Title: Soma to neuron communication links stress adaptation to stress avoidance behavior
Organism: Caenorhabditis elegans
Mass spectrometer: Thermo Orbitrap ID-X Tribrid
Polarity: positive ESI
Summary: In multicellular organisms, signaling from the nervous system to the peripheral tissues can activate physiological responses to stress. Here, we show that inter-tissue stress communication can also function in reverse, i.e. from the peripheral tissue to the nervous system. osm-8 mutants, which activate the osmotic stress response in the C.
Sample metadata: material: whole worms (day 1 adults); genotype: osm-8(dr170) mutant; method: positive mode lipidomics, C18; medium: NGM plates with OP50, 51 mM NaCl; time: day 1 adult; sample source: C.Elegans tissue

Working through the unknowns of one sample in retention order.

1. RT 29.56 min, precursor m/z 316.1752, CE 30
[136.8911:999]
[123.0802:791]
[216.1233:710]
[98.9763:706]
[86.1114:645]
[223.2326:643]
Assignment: Ion formula probably C15H26NO6+. A better scan would help confirm this. The spectrum may be mixed.

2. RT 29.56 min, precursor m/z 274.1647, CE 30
[239.1285:999]
[193.1221:719] <C12H17O2+ (CH7NO3 lost)>
[113.0597:620] <C6H9O2+>
[211.1330:586] <C12H19O3+ (CH5NO2 lost)>
[257.1379:515] <C13H21O5+ (NH3 lost)>
[221.1180:384]
[169.1232:373]
[98.9751:367]
Assignment: Likely formula C13H20O5 ([M+NH4]+, ion C13H24NO5+). The spectrum may be mixed.

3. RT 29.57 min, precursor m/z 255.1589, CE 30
[97.0649:999] <C6H9O+>
[109.1014:848] <C8H13+>
[111.0440:819] <C6H7O2+>
[123.0805:746] <C8H11O+>
[167.1058:727] <C10H15O2+ (C4H8O2 lost)>
[63.9248:676]
Assignment: Ion formula probably C14H23O4+. The spectrum may be mixed.

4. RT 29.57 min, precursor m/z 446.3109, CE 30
[88.1120:999] <C5H14N+>
[97.0647:344] <C6H9O+>
[74.0965:285] <C4H12N+>
[59.0603:268]
Assignment: Ion formula probably C23H44NO7+. A better scan would help confirm this. The spectrum may be mixed.

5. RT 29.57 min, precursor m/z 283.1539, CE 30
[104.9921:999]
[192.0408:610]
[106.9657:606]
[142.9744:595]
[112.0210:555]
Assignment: Ion formula C15H23O5+; adduct and structure open. Possibly formed in the source. Some main peaks are unassigned, so the spectrum may be mixed. The spectrum may be mixed.

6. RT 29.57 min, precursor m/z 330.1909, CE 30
[88.1120:999] <C5H14N+>
[74.0966:739] <C4H12N+>
[169.0853:652] <C9H13O3+>
[61.9785:599]
[68.0502:498] <C4H6N+>
Assignment: Ion formula probably C16H28NO6+. The spectrum may be mixed.

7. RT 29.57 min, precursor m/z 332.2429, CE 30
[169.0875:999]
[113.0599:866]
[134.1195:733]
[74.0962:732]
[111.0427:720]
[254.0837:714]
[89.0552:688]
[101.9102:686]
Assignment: Ion formula probably C17H34NO5+. A better scan would help confirm this. The spectrum may be mixed.

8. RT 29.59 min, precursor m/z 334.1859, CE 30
[97.0645:999] <C6H9O+>
[113.0600:757] <C6H9O2+>
[115.0754:590] <C6H11O2+>
[101.0596:513] <C5H9O2+>
[169.0858:323] <C9H13O3+>
[109.0647:321] <C7H9O+>
[69.0699:303] <C5H9+>
[95.0859:301] <C7H11+>
[99.0434:290] <C5H7O2+>
[111.0800:282] <C7H11O+>
[123.0799:259] <C8H11O+>
[226.9072:250]
Assignment: Likely formula C15H24O7 ([M+NH4]+, ion C15H28NO7+).
